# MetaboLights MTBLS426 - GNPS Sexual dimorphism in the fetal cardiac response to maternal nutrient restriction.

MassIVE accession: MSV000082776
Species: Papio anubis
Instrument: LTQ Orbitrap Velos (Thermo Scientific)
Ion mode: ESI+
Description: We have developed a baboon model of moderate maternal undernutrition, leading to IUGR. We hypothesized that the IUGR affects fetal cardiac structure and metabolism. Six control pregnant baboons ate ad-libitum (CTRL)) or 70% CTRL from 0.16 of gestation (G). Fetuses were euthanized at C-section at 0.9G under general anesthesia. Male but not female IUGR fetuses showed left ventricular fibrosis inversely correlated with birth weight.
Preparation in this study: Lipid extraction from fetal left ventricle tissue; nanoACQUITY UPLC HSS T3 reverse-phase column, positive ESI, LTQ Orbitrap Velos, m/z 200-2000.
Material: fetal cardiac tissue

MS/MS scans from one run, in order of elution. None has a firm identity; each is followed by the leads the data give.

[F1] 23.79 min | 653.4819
{"peaks": [[133.0858,12,"C6H13O3+"],[177.1114,4],[184.0733,20,"C9H12O4+•"],[185.0767,4],[283.2630,100,"C18H35O2+"],[512.4120,4],[636.2938,4],[653.4857,7,"C34H69O11+ (precursor)"]]}
-> [M+H]+ of C34H68O11; a weak lead is CCCCCCCCCCCCCCCC(=O)OCCOCCOCCOCCOCCOCCOCCOCCOCCO or something close to it. (p = 0.60).
Candidates for C34H68O11 [M+H]+, with the chance of each: CCCCCCCCCCCCCCCC(=O)OCCOCCOCCOCCOCCOCCOCCOCCOCCO 0.60 | not listed 0.40

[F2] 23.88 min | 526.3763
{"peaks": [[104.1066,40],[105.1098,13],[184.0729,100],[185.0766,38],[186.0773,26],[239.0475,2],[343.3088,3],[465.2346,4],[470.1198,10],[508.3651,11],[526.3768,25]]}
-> The ion is C26H55NO7P+. What was isolated is the M+2 isotope of that ion. (p = 0.91)

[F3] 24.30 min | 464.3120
{"peaks": [[95.0850,7,"C7H11+"],[111.1162,5,"C8H15+"],[113.0590,5,"C6H9O2+"],[114.9603,5],[155.0102,100,"C3H8O5P+"],[175.0955,7],[180.0417,6,"C5H11NO4P+"],[222.7673,5],[267.2677,14,"C18H35O+ (loss of C5H12NO5P)"],[292.2994,51,"C20H38N+ (loss of C3H9O6P)"],[294.9963,5],[310.3099,78,"C20H40NO+ (loss of C3H7O5P)"],[323.1507,5],[341.3035,11,"C21H41O3+ (loss of C2H6NO3P)"],[366.8293,5],[390.2723,11],[397.3865,4],[408.7077,6],[421.2706,10,"C21H42O6P+ (loss of C2H5N)"],[446.3046,12,"C23H45NO5P+ (loss of H2O)"],[464.3067,32]]}
-> C23H47NO6P+; most likely C23H46NO6P as [M+H]+. No structure assigned. (p = 0.75)

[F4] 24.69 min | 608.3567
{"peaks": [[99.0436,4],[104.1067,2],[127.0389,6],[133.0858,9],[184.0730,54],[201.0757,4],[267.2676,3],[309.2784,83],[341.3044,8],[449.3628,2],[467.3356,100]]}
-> Tentative formulas, best first: C36H50NO7+, score 0.25.

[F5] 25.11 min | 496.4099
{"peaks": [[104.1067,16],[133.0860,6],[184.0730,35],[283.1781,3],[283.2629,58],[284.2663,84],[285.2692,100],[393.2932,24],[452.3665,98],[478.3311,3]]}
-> Small ions: 133.0860 C6H13O3+, 104.1067 C5H14NO+. Possible markers: 104.1067 (choline).

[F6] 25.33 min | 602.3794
{"peaks": [[91.0541,3],[95.0490,3],[95.0853,2],[109.0645,13,"C7H9O+"],[119.0489,3],[129.0545,20,"C6H9O3+"],[137.0596,71,"C8H9O2+"],[155.0704,2],[211.0963,100,"C11H15O4+"],[215.1275,3],[294.3153,27,"C20H40N+"],[311.2956,3],[312.3011,4],[359.3297,4],[387.3249,9,"C26H43O2+"],[392.2922,12,"C20H43NO4P+"],[461.3251,8,"C28H45O5+ (loss of C3H12NO3P)"],[461.3587,8]]}
-> Probably PE 26:3, C31H56NO8P, as [M+H]+. (p = 0.86)

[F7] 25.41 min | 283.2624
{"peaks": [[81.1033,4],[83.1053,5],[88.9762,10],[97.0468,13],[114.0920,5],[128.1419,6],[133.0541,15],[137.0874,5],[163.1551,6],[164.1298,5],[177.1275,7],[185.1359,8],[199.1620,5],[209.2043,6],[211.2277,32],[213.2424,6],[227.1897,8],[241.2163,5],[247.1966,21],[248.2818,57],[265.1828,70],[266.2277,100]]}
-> Ion formula probably C18H35O2+. Much of the strong signal is not assigned to this ion.

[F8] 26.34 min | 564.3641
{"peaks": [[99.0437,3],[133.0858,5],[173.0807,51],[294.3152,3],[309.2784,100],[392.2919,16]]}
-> Tentative formulas, best first: C28H55NO8P+, score 0.49.

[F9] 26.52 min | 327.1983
{"peaks": [[91.0538,22,"C7H7+"],[95.0851,8,"C7H11+"],[97.1008,5,"C7H13+"],[98.9837,21],[105.0697,18,"C8H9+"],[109.1008,6,"C8H13+"],[119.0852,10,"C9H11+"],[123.1166,3,"C9H15+"],[133.0859,7],[133.1013,3,"C10H13+ (loss of C8H18O3S)"],[137.1318,2,"C10H17+ (loss of C8H14O3S)"],[159.0085,3],[171.0090,4],[183.0467,4,"C9H11O2S+ (loss of C9H20O)"],[185.0266,20,"C8H9O3S+ (loss of C10H22)"],[199.0420,20,"C9H11O3S+ (loss of C9H20)"],[213.0573,6,"C10H13O3S+ (loss of C8H18)"],[233.0375,3],[271.2634,3],[273.2326,10],[309.1882,3,"C18H29O2S+ (loss of H2O)"],[327.1993,100,"C18H31O3S+ (precursor)"]]}
-> C18H31O3S+; most likely C18H30O3S as [M+H]+. No structure assigned. Class: Benzene and substituted derivatives. (p = 0.84).
Candidates for C18H30O3S [M+H]+, with the chance of each: 2-dodecylbenzenesulfonic acid, CCCCCCCCCCCCc1ccccc1S(=O)(=O)O 0.10 | Dodecylbenzenesulfonic acid, CCCCCCCCCCCCc1ccc(S(=O)(=O)O)cc1 0.05 | not listed 0.85

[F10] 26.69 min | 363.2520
{"peaks": [[149.0229,100,"C8H5O3+"],[157.1015,10,"C12H13+"],[159.1168,9,"C12H15+"],[185.0459,5],[266.2841,30],[278.2942,6],[282.0679,5],[289.7827,5],[305.1863,5],[305.2287,8],[323.2430,13]]}
-> [M+H]+ of C22H34O4; a weak lead is Diheptyl phthalate, CCCCCCCOC(=O)c1ccccc1C(=O)OCCCCCCC or something close to it. Class: Benzene and substituted derivatives. (p = 0.66).
Candidates for C22H34O4 [M+H]+, with the chance of each: Diheptyl phthalate, CCCCCCCOC(=O)c1ccccc1C(=O)OCCCCCCC 0.25 | Diisoheptyl phthalate, CC(C)CCCCOC(=O)c1ccccc1C(=O)OCCCCC(C)C 0.06 | not listed 0.69

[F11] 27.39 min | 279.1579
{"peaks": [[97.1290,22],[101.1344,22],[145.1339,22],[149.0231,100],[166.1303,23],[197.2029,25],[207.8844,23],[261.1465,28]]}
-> C16H23O4+; most likely C16H22O4 as [M+H]+. No structure assigned.

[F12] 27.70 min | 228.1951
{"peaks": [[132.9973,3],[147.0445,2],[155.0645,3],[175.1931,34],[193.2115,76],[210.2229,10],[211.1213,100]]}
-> Ion formula probably C13H26NO2+. Much of the strong signal is not assigned to this ion.

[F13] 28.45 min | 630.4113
{"peaks": [[93.0696,5,"C7H9+"],[95.0852,7,"C7H11+"],[105.0697,5,"C8H9+"],[107.0488,9,"C7H7O+"],[109.1009,3],[119.0852,12,"C9H11+"],[121.0645,18,"C8H9O+"],[121.1011,3],[123.0803,52,"C8H11O+"],[129.0544,100,"C6H9O3+"],[137.0959,23,"C9H13O+"],[147.0802,17,"C10H11O+"],[155.0102,6,"C3H8O5P+"],[165.0907,81,"C10H13O2+"],[181.0856,4],[184.0732,7,"C5H15NO4P+"],[239.1276,33,"C13H19O4+"],[294.3151,52,"C20H40N+"],[307.2997,3],[312.3272,4],[319.1371,4],[392.2921,21,"C20H43NO4P+"]]}
-> Ion formula probably C33H61NO8P+. A better scan would help confirm this. (p = 0.69).
Candidates for C33H60NO8P [M+H]+, with the chance of each: CCCCCC=CCC=CCC=CCCCCCCCCC(=O)OCC(O)COP(=O)(O)OCCNC(=O)CCCCC 0.11 | not listed 0.89

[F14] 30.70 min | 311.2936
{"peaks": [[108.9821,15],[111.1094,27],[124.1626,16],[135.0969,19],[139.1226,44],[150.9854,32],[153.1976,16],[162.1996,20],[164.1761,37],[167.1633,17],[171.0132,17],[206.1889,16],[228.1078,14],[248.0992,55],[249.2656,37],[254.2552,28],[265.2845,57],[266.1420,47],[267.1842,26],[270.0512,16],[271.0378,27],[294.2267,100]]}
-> Ion formula probably C20H39O2+.

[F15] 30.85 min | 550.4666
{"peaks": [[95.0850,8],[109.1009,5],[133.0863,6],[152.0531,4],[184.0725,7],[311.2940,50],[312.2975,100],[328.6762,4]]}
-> Ion formula probably C30H64NO7+.
